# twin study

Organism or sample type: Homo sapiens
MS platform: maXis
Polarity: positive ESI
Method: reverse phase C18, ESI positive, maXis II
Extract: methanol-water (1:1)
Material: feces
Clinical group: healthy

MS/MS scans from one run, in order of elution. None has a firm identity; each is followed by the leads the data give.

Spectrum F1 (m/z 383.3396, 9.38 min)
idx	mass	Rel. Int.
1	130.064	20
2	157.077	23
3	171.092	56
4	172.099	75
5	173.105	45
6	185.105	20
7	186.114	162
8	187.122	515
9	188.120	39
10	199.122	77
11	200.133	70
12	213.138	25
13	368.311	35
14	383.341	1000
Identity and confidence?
Ion formula probably C26H43N2+. (p = 0.82).
Peaks: 171.092 C11H11N2+ | 172.099 C11H12N2+• | 186.114 C12H14N2+• | 187.122 C12H15N2+ | 199.122 C13H15N2+ | 213.138 C14H17N2+ | 383.341 C26H43N2+ precursor

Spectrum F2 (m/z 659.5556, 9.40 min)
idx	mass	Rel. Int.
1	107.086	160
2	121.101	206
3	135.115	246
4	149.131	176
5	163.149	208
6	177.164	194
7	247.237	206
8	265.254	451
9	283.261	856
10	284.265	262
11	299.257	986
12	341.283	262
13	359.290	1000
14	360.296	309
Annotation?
C42H75O5+; most likely C42H74O5 as [M+H]+. No structure assigned. Class: Steroids and steroid derivatives. (p = 0.85).
Peaks: 107.086 C8H11+ | 121.101 C9H13+ | 149.131 C11H17+ | 163.149 C12H19+ | 177.164 C13H21+ | 283.261 C18H35O2+ | 299.257 C18H35O3+ | 341.283 C24H37O+

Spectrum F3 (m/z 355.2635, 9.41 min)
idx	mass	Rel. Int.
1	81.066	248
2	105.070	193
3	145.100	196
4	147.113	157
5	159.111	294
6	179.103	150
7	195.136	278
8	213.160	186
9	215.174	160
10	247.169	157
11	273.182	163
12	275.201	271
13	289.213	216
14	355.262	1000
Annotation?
Ion formula probably C24H35O2+. Much of the strong signal is not assigned to this ion.
